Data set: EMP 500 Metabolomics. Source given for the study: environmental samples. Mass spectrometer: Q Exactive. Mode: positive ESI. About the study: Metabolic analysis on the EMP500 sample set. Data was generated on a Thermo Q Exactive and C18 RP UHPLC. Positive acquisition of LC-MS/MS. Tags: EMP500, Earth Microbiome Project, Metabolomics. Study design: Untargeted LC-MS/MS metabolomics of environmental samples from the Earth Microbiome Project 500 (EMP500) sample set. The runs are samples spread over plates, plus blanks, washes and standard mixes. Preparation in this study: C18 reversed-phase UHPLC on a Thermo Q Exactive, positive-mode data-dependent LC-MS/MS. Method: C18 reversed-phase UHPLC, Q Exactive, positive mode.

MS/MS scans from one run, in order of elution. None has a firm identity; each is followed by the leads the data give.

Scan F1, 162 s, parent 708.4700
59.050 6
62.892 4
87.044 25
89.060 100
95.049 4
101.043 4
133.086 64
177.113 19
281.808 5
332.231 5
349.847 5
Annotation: C32H70NO15+; most likely C32H66O15 as [M+NH4]+. No structure assigned. Estimated probability 0.83.
Annotated peaks: m/z 59.050 C3H7O+; m/z 87.044 C4H7O2+; m/z 89.060 C4H9O2+; m/z 95.049 C6H7O+; m/z 133.086 C6H13O3+; m/z 177.113 C8H17O4+

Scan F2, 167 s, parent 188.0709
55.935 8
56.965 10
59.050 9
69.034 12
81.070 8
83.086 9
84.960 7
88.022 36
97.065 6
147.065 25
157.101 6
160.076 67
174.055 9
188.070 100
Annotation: Tentative composition C11H10NO2+.

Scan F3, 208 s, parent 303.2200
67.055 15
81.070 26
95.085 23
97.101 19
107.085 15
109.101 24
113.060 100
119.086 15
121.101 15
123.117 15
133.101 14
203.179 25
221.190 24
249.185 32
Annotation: Small ions: 123.117 C9H15+, 109.101 C8H13+, 97.101 C7H13+, 95.085 C7H11+, 81.070 C6H9+, 67.055 C5H7+. No formula scored well. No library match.
